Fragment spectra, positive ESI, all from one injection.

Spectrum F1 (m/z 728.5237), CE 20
599.5007	100	C39H67O4+
313.2726	33	C19H37O3+
600.5029	21
407.2579	20	C23H38NO3P+•
264.2657	13
184.0714	13
710.5873	13
203.1766	12
269.2223	11
556.2186	11
480.0103	9
337.2747	9	C21H37O3+
684.4510	6
107.0857	6	C8H11+
598.5781	6
265.2556	6
436.9487	6
343.2702	5
603.0418	5
599.8620	3
Interpretation: Likely CCC=CCC=CCC=CCC=CCCCCCCC(=O)OC(COC(=O)CCCCCCCCCCCCCCC)COP(=O)(O)OC or a close isomer (C40H71O8P, [M+NH4]+). A better scan would help confirm this. tR 6.8 min.

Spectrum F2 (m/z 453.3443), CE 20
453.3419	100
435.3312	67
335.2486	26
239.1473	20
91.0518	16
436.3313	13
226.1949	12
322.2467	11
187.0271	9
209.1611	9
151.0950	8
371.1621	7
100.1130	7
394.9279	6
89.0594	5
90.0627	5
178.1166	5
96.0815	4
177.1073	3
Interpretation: Ranked ion formulas (unconfirmed): C24H45N4O4+ 0.23. Losses from the precursor: H2O to 435.3312. Low-mass fragments fit 89.0594 C4H9O2+. tR 6.8 min.

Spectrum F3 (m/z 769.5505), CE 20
59.0611	100	C2H7N2+
669.9210	27
87.0461	18
184.0752	14	C12H10NO+
117.0546	13	C5H9O3+
709.4576	11
137.0467	5
246.2227	4
Interpretation: Best ion formula, uncertain: C42H78N2O8P+. Another ion of the same compound would help confirm this. tR 6.8 min.

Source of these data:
Study organism: Mesocricetus auratus
Instrument: Agilent 6545 QTOF
Sample metadata: chromatography: Reversed phase; Agilent InfinityLab Poroshell 120 EC-C18 (100 x 3mm,2.7um); material: Brain
Title: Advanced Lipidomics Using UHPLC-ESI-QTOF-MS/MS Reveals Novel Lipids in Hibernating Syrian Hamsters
